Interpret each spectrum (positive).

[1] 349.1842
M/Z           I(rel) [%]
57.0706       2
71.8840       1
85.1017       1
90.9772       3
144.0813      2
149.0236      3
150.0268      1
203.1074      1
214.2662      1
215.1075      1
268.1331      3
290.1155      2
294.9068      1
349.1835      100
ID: Composition C14H30NaO8+; not identified further. Another ion of the same compound would help confirm this. Observed at 3.5 min.

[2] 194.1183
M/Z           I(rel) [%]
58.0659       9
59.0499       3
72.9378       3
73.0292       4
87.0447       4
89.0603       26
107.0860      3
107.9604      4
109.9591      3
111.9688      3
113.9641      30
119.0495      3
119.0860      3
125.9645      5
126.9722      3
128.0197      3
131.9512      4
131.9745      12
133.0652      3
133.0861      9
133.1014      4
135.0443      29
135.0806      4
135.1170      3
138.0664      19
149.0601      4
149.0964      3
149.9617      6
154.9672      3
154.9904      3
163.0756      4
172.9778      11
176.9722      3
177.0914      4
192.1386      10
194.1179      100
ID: Ion formula probably C11H16NO2+. Observed at 3.5 min.

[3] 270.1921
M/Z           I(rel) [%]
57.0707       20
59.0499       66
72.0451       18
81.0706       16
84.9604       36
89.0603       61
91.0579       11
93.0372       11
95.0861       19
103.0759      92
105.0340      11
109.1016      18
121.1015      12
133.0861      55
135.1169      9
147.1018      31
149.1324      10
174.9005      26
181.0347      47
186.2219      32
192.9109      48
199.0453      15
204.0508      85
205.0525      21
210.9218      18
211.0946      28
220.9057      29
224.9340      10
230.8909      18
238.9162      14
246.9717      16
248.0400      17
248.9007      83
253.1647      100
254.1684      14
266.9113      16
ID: Ion formula probably C11H28NO6+. Observed at 3.6 min.

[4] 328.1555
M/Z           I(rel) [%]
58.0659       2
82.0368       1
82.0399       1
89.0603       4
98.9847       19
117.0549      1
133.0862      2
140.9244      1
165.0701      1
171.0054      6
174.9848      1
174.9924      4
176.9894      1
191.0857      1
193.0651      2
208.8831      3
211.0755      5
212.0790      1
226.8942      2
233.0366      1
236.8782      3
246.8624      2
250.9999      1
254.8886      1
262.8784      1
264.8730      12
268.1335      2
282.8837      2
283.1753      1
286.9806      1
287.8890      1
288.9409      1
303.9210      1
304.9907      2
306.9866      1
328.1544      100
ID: Ion formula probably C19H22NO4+. Observed at 3.6 min.

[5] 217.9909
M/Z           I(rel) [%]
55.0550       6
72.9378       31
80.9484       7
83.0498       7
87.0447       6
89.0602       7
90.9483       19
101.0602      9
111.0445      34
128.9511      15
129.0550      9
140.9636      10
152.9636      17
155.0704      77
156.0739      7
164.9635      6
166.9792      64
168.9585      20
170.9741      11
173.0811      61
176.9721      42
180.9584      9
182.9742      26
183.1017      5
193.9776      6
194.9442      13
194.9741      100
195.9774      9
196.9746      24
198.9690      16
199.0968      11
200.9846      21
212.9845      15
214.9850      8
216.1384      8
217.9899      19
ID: Reads as inorganic or metal-containing ion. Confidence 0.65. Observed at 3.7 min.

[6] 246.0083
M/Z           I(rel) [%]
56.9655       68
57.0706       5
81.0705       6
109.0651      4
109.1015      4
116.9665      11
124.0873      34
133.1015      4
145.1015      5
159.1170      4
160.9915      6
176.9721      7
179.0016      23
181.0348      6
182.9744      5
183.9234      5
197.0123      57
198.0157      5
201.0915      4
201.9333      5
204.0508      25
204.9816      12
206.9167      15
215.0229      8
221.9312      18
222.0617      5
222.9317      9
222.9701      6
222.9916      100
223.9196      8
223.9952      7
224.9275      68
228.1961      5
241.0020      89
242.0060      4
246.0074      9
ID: Losses from the precursor: C5H7NO3 to 116.9665. Observed at 3.7 min.

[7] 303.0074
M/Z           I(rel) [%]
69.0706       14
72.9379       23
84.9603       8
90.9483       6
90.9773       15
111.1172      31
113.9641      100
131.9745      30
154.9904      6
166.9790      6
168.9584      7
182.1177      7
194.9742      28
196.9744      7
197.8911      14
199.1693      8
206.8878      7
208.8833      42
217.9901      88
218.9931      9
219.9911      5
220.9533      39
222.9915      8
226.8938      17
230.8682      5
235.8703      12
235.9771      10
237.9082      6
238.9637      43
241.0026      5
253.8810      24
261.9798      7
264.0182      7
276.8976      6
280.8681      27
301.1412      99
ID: Reads as inorganic or metal-containing ion. Confidence 0.65. Observed at 3.7 min.

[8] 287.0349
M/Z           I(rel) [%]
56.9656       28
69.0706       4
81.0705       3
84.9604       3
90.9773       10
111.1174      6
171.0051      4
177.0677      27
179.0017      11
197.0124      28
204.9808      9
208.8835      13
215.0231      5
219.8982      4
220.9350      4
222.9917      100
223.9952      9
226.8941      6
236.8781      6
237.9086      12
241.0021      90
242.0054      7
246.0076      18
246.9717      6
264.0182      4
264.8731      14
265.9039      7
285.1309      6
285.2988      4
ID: Reads as metal adduct ion. Confidence 0.58. Observed at 3.7 min.

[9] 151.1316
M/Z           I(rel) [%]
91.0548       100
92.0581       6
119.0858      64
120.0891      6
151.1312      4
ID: Composition C10H16N+; not identified further. What was isolated is the M+1 isotope of that ion. Confidence 0.98. Observed at 3.7 min.

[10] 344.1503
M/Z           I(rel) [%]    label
58.0658       1             C3H8N+
74.0607       2             C3H8NO+
80.9484       1
86.0384       1
87.0446       1             C4H7O2+
89.0603       5
90.9771       2
105.0340      1             C7H5O+
133.0860      4
140.9595      2
146.0965      2             C10H12N+
150.1277      1             C10H16N+
162.0915      1             C10H12NO+
163.0755      2             C10H11O2+
177.1120      1
193.0649      1             C14H9O+
204.1020      4             C12H14NO2+
208.9465      2
210.0676      1
210.8279      1
211.0753      1             C14H11O2+
215.0941      2             C13H13NO2+•
237.0912      1             C16H13O2+
266.1177      3             C17H16NO2+ loss of C2H6O3
267.1255      6             C17H17NO2+•
268.1334      5             C17H18NO2+ loss of C2H4O3
269.1367      1
284.1284      1             C17H18NO3+ loss of C2H4O2
301.1411      2
302.1446      2
326.1389      3             C19H20NO4+ loss of H2O
327.1464      17
327.2011      4
328.1497      3
328.2048      1
344.1493      100           C19H22NO5+ precursor
ID: Likely formula C19H21NO5 ([M+H]+, ion C19H22NO5+). Likely class: Morphinans. Confidence 0.96. Observed at 3.7 min.
Chance of each structure for C19H21NO5 [M+H]+: CC(=O)OC1C=CC2C3Cc4ccc(O)c5c4C2(CC[N+]3(C)[O-])C1O5 (in silico): 15%; something else: 85%

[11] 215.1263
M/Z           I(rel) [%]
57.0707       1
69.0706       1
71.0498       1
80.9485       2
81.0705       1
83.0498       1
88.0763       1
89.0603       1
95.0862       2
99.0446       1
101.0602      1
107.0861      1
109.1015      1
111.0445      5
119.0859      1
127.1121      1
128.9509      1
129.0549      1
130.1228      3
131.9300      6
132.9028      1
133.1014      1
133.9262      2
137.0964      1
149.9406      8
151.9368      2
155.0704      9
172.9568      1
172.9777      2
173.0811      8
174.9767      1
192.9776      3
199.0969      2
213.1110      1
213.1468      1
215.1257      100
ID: Composition C9H20NaO4+; not identified further. Another ion of the same compound would help confirm this. Observed at 3.7 min.

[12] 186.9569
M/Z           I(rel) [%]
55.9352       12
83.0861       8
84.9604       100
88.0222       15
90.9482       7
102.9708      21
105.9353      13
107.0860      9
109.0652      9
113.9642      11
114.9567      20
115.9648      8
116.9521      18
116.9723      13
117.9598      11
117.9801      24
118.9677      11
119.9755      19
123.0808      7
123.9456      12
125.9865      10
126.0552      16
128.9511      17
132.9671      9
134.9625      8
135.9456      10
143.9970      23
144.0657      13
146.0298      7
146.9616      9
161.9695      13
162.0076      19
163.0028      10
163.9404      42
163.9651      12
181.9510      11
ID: Reads as inorganic or metal-containing ion. Confidence 0.80. Observed at 3.8 min.

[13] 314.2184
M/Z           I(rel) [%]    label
59.0499       57            C3H7O+
84.9604       20
87.0444       4             C4H7O2+
89.0603       68            C4H9O2+
90.0635       3
90.9770       8
91.0548       34            C7H7+
95.0860       4
103.0759      100           C5H11O2+
104.0790      6
121.1015      4             C9H13+
133.0861      51            C6H13O3+
134.0895      4
147.1017      35            C7H15O3+
149.0235      22
167.0552      4
174.9004      18
177.1124      13
192.9109      28
202.8951      8
209.1386      3
210.9214      6
218.8676      3
220.9058      25
230.8903      21
232.9248      7
238.9165      10
248.9006      90
250.9002      10
263.8662      4
266.9109      25
268.9118      5
271.9173      9
273.9499      3
297.1909      91            C13H29O7+ loss of NH3
298.1947      13
ID: Likely formula C13H28O7 ([M+NH4]+, ion C13H32NO7+). Likely class: Organooxygen compounds. Confidence 0.75. Observed at 3.9 min.
Chance of each structure for C13H28O7 [M+NH4]+: hexaethylene glycol monomethyl ether, COCCOCCOCCOCCOCCOCCO: 38%; COCCOCCOCCOCCOCOCCOC: 4%; something else: 58%

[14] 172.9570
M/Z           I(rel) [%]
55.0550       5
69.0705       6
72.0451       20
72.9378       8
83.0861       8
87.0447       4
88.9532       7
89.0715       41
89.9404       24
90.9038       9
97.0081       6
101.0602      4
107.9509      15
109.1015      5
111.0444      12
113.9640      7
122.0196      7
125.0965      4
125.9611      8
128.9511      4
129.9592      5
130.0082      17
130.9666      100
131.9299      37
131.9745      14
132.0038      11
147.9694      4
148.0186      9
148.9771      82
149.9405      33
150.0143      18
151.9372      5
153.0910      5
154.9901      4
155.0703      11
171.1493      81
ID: No confident match or formula. Observed at 3.9 min.

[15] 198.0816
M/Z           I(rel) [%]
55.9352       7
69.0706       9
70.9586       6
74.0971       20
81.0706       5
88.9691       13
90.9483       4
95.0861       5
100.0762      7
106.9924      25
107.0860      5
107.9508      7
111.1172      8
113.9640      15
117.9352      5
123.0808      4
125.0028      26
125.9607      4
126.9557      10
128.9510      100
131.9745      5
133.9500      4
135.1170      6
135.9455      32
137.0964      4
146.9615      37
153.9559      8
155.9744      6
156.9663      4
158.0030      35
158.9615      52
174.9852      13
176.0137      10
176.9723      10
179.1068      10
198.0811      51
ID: Ion formula probably C7H12N5S+. This spectrum alone may not be enough to confirm it. Some main peaks are unassigned, so the spectrum may be mixed. Observed at 3.9 min.

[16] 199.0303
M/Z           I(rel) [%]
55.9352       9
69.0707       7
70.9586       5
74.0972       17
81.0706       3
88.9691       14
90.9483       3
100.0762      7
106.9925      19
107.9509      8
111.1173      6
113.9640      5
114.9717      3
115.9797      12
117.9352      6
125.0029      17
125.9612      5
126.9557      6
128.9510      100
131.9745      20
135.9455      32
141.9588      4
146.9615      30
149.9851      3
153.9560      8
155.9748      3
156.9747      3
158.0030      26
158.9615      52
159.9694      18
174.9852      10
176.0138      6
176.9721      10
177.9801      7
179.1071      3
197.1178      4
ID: Reads as inorganic or metal-containing ion. Confidence 0.80. Observed at 4.0 min.

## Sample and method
MS platform: Q Exactive HF-X
Run details: run type: blank; method: positive mode, MS2, Q Exactive HF-X
Study: DOM Interlab-LCMS 2021 - lab 18
